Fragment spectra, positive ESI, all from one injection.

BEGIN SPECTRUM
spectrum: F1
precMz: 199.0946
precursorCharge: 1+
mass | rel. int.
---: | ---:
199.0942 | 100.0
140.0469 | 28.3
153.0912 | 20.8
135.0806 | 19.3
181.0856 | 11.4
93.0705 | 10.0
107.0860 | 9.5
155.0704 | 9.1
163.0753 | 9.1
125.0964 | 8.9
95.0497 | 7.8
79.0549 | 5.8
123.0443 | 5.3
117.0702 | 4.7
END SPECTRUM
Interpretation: Fragments with one fitting formula: 155.0704 C8H11O3+, 123.0443 C7H7O2+. Observed at 2.3 min.

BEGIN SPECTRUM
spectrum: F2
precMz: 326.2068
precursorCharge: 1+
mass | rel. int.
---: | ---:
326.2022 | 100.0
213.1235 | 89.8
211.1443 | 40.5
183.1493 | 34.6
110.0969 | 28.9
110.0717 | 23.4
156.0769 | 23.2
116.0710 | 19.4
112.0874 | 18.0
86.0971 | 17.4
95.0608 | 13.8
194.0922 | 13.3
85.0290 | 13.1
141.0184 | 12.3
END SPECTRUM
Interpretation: Candidate ion formulas, none certain: C16H28N3O4+ 0.84. The first would be C16H27N3O4 as [M+H]+. If C16H28N3O4+: peaks explained: 213.1235 C10H17N2O3+, 211.1443 C11H19N2O2+, 194.0922 C9H12N3O2+, 183.1493 C10H19N2O+, 156.0769 C6H10N3O2+, 141.0184 C6H5O4+, 116.0710 C5H10NO2+, 112.0874 C5H10N3+, 110.0969 C7H12N+, 110.0717 C5H8N3+, 95.0608 C5H7N2+, 86.0971 C5H12N+, 85.0290 C4H5O2+. Observed at 2.5 min.

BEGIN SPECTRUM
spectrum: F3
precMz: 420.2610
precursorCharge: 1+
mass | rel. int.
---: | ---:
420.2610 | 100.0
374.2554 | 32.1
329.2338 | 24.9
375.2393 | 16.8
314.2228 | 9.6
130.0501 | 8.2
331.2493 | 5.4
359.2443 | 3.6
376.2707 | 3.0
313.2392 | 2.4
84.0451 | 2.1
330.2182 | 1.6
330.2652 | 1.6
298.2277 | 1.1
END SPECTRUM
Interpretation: Precursor loses CH3NO to 375.2393, CH2O2 to 374.2554. Fragments with one fitting formula: 130.0501 C5H8NO3+, 84.0451 C4H6NO+. Candidate ion formulas, none certain: C20H38NO8+ 0.23. Observed at 2.9 min.

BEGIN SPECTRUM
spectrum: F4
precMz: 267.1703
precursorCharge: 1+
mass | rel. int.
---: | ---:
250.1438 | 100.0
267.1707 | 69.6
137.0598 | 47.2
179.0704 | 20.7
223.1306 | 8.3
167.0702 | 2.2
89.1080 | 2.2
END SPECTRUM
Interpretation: Likely COc1cc(CCC(=O)NCCCCN)ccc1O (C14H22N2O3, [M+H]+). Likely class: Phenols. Observed at 2.4 min.
Structure candidates for C14H22N2O3 [M+H]+, most likely first: COc1cc(CCC(=O)NCCCCN)ccc1O: 0.72; other: 0.28
Peak formulas, by exact mass: m/z 137.0598 C8H9O2+; m/z 179.0704 C10H11O3+; m/z 250.1438 C14H20NO3+; m/z 267.1707 precursor

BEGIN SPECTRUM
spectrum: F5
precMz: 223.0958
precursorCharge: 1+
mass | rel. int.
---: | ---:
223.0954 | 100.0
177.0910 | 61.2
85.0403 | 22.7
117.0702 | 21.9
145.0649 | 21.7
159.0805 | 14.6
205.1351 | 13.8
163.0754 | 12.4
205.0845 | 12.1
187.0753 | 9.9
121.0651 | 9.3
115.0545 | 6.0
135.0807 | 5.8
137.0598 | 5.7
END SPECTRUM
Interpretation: Precursor loses H2O to 205.0845, CH2O2 to 177.0910, C2H4O2 to 163.0754, CH2O2 + H2O to 159.0805. Fragments with one fitting formula: 135.0807 C9H11O+, 121.0651 C8H9O+, 117.0702 C9H9+, 115.0545 C9H7+, 85.0403 C3H5N2O+. Observed at 2.8 min.

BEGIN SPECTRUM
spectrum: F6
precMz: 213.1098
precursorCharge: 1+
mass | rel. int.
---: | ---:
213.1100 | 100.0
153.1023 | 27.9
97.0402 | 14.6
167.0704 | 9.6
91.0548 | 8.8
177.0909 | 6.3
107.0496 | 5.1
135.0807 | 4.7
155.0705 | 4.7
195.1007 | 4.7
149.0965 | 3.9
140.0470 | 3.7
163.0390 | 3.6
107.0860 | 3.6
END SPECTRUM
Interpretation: Ion formula probably C9H18NaO4+. The call may need more than this one scan. Observed at 3.1 min.

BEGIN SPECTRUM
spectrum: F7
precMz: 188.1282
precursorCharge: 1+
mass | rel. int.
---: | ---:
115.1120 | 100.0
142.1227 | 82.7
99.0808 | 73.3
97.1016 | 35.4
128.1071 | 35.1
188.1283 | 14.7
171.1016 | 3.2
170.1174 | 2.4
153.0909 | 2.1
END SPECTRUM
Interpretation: Likely 2-amino-4-oxononanoic acid, CCCCCC(=O)CC(N)C(=O)O (C9H17NO3, [M+H]+). Observed at 2.7 min.
Structure candidates for C9H17NO3 [M+H]+, most likely first: 2-amino-4-oxononanoic acid, CCCCCC(=O)CC(N)C(=O)O: 0.72; other: 0.28
Peak formulas, by exact mass: m/z 97.1016 C7H13+; m/z 99.0808 C6H11O+; m/z 115.1120 C7H15O+; m/z 128.1071 C7H14NO+; m/z 142.1227 C8H16NO+; m/z 188.1283 precursor

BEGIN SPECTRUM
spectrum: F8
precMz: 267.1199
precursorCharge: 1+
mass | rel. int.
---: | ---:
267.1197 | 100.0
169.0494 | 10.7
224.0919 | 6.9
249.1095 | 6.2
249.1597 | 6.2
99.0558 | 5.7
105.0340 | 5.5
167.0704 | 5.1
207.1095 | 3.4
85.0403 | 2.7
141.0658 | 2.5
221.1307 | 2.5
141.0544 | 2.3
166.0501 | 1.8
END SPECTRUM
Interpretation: C12H20NaO5+; most likely C12H20O5 as [M+Na]+. No structure assigned. A better scan would help confirm this. Observed at 3.0 min.
Peak formulas, by exact mass: m/z 105.0340 C7H5O+; m/z 141.0544 C7H9O3+; m/z 167.0704 C9H11O3+; m/z 169.0494 C8H9O4+; m/z 249.1095 C12H18NaO4+; m/z 267.1197 precursor

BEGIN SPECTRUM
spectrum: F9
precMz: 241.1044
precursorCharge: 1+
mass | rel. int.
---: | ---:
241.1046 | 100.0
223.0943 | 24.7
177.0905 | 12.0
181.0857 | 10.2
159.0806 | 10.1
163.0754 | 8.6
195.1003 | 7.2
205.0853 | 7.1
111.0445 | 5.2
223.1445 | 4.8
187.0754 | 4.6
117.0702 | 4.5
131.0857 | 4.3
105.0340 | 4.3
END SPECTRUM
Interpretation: Precursor loses H2O to 223.0943, CH2O2 to 195.1003. Fragments with one fitting formula: 131.0857 C10H11+, 117.0702 C9H9+. Observed at 2.6 min.

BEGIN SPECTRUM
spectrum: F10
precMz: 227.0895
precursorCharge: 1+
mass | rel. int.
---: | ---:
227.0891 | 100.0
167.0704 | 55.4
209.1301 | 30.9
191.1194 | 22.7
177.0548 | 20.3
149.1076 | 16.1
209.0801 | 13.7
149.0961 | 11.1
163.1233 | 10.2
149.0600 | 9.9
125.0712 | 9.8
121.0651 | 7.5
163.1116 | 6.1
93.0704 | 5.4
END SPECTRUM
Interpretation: Ion formula probably C9H16NaO5+. Another ion of the same compound would help confirm this. Observed at 2.7 min.

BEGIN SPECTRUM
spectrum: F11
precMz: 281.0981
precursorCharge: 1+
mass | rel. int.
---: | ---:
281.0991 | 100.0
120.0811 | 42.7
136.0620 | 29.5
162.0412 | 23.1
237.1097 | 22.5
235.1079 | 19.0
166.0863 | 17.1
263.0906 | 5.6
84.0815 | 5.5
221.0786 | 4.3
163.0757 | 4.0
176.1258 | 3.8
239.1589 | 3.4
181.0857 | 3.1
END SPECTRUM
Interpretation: Precursor loses CO2 to 237.1097. Fragments with one fitting formula: 162.0412 C6H4N5O+, 136.0620 C5H6N5+, 84.0815 C5H10N+. Observed at 2.5 min.

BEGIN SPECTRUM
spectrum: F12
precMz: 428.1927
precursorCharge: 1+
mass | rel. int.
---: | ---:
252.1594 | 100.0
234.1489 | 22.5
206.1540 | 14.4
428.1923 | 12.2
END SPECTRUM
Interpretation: Ion formula probably C20H30NO9+. Observed at 3.0 min.
Peak formulas, by exact mass: m/z 206.1540 C13H20NO+; m/z 234.1489 C14H20NO2+; m/z 252.1594 C14H22NO3+; m/z 428.1923 precursor

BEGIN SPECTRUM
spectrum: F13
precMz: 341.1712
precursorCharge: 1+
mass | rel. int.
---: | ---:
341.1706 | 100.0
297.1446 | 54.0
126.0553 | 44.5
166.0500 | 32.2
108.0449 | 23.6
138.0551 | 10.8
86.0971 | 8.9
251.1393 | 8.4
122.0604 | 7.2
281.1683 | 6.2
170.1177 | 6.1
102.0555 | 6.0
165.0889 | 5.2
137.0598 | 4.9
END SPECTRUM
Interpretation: C16H25N2O6+; most likely C16H24N2O6 as [M+H]+. No structure assigned. A better scan would help confirm this. Observed at 3.2 min.
Peak formulas, by exact mass: m/z 86.0971 C5H12N+; m/z 102.0555 C4H8NO2+; m/z 108.0449 C6H6NO+; m/z 122.0604 C7H8NO+; m/z 126.0553 C6H8NO2+; m/z 137.0598 C8H9O2+; m/z 138.0551 C7H8NO2+; m/z 166.0500 C8H8NO3+; m/z 170.1177 C9H16NO2+; m/z 251.1393 C13H19N2O3+; m/z 297.1446 C14H21N2O5+; m/z 341.1706 precursor

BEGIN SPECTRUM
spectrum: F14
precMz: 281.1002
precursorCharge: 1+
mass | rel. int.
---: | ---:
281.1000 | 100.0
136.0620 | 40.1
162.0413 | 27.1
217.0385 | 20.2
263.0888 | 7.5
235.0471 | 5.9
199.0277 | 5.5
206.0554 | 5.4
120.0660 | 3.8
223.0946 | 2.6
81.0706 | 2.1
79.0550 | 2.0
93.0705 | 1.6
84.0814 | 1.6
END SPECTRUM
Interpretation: Fragments with one fitting formula: 162.0413 C6H4N5O+, 136.0620 C5H6N5+, 120.0660 C4H10NO3+, 81.0706 C6H9+, 79.0550 C6H7+. Observed at 3.0 min.

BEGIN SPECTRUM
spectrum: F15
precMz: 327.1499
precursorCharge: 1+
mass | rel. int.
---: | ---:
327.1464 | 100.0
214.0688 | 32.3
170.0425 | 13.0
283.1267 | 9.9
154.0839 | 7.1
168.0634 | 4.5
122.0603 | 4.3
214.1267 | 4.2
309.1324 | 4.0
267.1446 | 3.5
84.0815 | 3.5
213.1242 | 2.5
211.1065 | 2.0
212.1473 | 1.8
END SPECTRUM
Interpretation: Fragments with one fitting formula: 122.0603 C7H8NO+, 84.0815 C5H10N+. Observed at 2.3 min.

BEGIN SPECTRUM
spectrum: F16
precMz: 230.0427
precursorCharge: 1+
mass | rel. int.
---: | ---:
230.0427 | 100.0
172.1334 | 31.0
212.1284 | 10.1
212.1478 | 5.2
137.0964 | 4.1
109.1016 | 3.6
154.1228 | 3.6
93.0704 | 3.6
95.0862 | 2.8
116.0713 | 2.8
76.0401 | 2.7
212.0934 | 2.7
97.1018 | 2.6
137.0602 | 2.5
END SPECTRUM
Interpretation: The ion is C10H9NNaO4+. Another ion of the same compound would help confirm this. Observed at 2.9 min.

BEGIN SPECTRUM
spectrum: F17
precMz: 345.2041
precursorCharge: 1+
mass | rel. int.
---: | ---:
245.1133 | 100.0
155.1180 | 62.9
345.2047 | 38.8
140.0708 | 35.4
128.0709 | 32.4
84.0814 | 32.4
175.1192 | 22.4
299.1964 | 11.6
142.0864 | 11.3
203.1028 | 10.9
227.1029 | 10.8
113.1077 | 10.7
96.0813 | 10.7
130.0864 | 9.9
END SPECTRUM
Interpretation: Fragments with one fitting formula: 155.1180 C8H15N2O+, 142.0864 C7H12NO2+, 140.0708 C7H10NO2+, 130.0864 C6H12NO2+, 128.0709 C6H10NO2+, 113.1077 C6H13N2+, 96.0813 C6H10N+, 84.0814 C5H10N+. Observed at 2.8 min.

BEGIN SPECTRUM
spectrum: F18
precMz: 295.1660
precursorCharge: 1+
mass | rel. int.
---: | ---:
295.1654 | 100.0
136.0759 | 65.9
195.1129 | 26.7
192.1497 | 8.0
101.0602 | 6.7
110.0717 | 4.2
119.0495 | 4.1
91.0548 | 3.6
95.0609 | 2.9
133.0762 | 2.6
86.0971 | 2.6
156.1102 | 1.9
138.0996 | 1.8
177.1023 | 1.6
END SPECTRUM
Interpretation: [M+H]+ of C15H22N2O4; probably H-Tyr-Leu-OH, CC(C)CC(NC(=O)C(N)Cc1ccc(O)cc1)C(=O)O or a near isomer. Likely class: Carboxylic acids and derivatives. Observed at 3.0 min.
Structure candidates for C15H22N2O4 [M+H]+, most likely first: H-Tyr-Ile-OH, CCC(C)C(NC(=O)C(N)Cc1ccc(O)cc1)C(=O)O: 0.15; H-Tyr-Leu-OH, CC(C)CC(NC(=O)C(N)Cc1ccc(O)cc1)C(=O)O: 0.09; other: 0.76
Peak formulas, by exact mass: m/z 91.0548 C7H7+; m/z 95.0609 C5H7N2+; m/z 101.0602 C5H9O2+; m/z 119.0495 C8H7O+; m/z 133.0762 C8H9N2+; m/z 136.0759 C8H10NO+; m/z 195.1129 C10H15N2O2+; m/z 295.1654 precursor

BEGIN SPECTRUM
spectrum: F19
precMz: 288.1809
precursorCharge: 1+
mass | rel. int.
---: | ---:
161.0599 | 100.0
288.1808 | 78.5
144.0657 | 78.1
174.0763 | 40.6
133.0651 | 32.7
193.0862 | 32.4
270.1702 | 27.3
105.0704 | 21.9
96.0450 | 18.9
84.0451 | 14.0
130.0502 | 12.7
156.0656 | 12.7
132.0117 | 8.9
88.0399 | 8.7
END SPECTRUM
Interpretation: The ion is C14H26NO5+. Observed at 3.2 min.
Peak formulas, by exact mass: m/z 84.0451 C4H6NO+; m/z 88.0399 C3H6NO2+; m/z 96.0450 C5H6NO+; m/z 105.0704 C8H9+; m/z 130.0502 C5H8NO3+; m/z 133.0651 C9H9O+; m/z 144.0657 C6H10NO3+; m/z 156.0656 C7H10NO3+; m/z 174.0763 C7H12NO4+; m/z 193.0862 C11H13O3+; m/z 270.1702 C14H24NO4+; m/z 288.1808 precursor

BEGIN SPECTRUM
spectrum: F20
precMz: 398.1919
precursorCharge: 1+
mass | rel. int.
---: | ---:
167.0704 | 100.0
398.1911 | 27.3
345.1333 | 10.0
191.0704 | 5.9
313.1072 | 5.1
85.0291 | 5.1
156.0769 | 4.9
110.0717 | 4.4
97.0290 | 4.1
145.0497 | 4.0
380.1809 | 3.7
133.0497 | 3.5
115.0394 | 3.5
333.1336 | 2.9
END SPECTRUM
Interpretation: C18H28N3O7+; most likely C18H27N3O7 as [M+H]+. No structure assigned. A better scan would help confirm this. Observed at 3.0 min.
Peak formulas, by exact mass: m/z 85.0291 C4H5O2+; m/z 97.0290 C5H5O2+; m/z 110.0717 C5H8N3+; m/z 145.0497 C6H9O4+; m/z 156.0769 C6H10N3O2+; m/z 167.0704 C9H11O3+; m/z 191.0704 C11H11O3+; m/z 398.1911 precursor

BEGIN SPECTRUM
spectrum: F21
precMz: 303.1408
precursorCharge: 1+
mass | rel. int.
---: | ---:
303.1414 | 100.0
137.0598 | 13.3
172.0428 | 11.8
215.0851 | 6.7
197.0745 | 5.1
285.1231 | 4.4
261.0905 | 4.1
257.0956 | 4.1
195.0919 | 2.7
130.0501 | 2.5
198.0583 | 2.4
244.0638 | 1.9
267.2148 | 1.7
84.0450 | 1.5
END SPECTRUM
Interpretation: Fragments with one fitting formula: 84.0450 C4H6NO+. Observed at 3.2 min.

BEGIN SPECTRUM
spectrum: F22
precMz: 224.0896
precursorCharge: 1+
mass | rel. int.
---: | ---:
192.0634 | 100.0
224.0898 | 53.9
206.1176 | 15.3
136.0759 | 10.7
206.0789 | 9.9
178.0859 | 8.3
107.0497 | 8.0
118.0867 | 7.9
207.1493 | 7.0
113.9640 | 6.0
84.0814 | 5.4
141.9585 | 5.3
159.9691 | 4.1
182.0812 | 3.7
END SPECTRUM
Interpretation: Precursor loses CH4O to 192.0634. Fragments with one fitting formula: 118.0867 C5H12NO2+, 84.0814 C5H10N+. Candidate ion formulas, none certain: C9H15NNaO4+ 0.21. Observed at 2.3 min.

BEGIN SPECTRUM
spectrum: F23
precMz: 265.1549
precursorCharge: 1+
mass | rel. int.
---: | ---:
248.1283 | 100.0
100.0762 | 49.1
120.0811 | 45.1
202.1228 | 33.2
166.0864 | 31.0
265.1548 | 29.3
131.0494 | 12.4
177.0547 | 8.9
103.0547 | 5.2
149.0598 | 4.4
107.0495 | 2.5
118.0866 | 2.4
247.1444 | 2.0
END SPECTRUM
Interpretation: Tentatively 2-(5-aminopentanoylamino)-3-phenylpropanoic acid, NCCCCC(=O)NC(Cc1ccccc1)C(=O)O (C14H20N2O3, [M+H]+). Likely class: Carboxylic acids and derivatives. Observed at 2.9 min.
Structure candidates for C14H20N2O3 [M+H]+, most likely first: 2-(5-aminopentanoylamino)-3-phenylpropanoic acid, NCCCCC(=O)NC(Cc1ccccc1)C(=O)O: 0.60; other: 0.40
Peak formulas, by exact mass: m/z 100.0762 C5H10NO+; m/z 103.0547 C8H7+; m/z 120.0811 C8H10N+; m/z 131.0494 C9H7O+; m/z 149.0598 C9H9O2+; m/z 166.0864 C9H12NO2+; m/z 177.0547 C10H9O3+; m/z 202.1228 C13H16NO+; m/z 248.1283 C14H18NO3+; m/z 265.1548 precursor

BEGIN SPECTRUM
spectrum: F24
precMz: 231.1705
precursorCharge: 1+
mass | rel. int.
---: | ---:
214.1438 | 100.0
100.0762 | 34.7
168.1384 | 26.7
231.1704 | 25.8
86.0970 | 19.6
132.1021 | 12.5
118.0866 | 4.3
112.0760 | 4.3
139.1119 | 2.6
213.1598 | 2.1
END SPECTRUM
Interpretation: [M+H]+ of C11H22N2O3; a weak lead is 2-(5-aminopentanoylamino)-4-methylpentanoic acid, CC(C)CC(NC(=O)CCCCN)C(=O)O or something close to it. Likely class: Carboxylic acids and derivatives. Observed at 2.7 min.
Structure candidates for C11H22N2O3 [M+H]+, most likely first: 2-(5-aminopentanoylamino)-4-methylpentanoic acid, CC(C)CC(NC(=O)CCCCN)C(=O)O: 0.64; other: 0.36
Peak formulas, by exact mass: m/z 86.0970 C5H12N+; m/z 100.0762 C5H10NO+; m/z 112.0760 C6H10NO+; m/z 118.0866 C5H12NO2+; m/z 132.1021 C6H14NO2+; m/z 168.1384 C10H18NO+; m/z 214.1438 C11H20NO3+; m/z 231.1704 precursor

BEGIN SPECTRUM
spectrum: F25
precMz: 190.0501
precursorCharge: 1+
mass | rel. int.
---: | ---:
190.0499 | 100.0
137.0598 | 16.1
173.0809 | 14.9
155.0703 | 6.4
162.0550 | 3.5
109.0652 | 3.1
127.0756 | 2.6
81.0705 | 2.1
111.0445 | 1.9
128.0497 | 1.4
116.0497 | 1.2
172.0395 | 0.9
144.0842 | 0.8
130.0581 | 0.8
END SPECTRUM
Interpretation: Tentatively Kynurenic acid, O=C(O)c1cc(=O)c2ccccc2[nH]1 (C10H7NO3, [M+H]+). Observed at 2.4 min.

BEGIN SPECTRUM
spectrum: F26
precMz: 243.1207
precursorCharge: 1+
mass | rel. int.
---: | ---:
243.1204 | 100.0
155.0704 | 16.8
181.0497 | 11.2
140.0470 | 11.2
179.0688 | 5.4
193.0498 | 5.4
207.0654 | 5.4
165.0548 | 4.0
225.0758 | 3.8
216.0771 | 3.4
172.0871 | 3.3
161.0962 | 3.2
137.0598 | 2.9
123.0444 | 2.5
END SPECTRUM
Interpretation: No annotation. Observed at 2.4 min.

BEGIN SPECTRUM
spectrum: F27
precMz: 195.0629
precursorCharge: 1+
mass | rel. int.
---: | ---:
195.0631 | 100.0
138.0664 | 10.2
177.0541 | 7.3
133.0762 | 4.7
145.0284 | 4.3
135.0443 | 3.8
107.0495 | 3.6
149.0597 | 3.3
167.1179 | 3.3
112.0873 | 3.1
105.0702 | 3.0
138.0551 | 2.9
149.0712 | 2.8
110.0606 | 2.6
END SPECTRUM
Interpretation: Ion formula probably C8H12NaO4+. Another ion of the same compound would help confirm this. Observed at 2.3 min.

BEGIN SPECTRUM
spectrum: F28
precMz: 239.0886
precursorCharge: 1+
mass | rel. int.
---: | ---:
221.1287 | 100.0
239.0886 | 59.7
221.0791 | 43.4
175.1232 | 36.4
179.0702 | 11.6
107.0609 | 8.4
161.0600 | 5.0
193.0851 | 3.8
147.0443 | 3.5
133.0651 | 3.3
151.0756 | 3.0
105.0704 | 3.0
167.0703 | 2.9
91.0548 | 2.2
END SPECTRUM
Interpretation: Ion formula probably C10H16NaO5+. Another ion of the same compound would help confirm this. Observed at 3.2 min.

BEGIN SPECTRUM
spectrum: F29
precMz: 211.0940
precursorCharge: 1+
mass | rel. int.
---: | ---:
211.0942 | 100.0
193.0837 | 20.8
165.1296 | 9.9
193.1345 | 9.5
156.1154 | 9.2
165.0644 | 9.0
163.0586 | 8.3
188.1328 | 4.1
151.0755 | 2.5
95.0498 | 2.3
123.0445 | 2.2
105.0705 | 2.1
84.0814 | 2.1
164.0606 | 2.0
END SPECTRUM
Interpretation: C9H16NaO4+; most likely C9H16O4 as [M+Na]+. No structure assigned. Observed at 2.9 min.

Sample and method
Species: Mus musculus
Mass spectrometer: Q Exactive
Study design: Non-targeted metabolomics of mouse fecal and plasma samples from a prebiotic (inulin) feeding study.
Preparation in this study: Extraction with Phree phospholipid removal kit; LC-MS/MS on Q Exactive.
This injection: treatment: inulin prebiotic; extract: Phree phospholipid removal kit
Title: Plasma and Fecal Samples
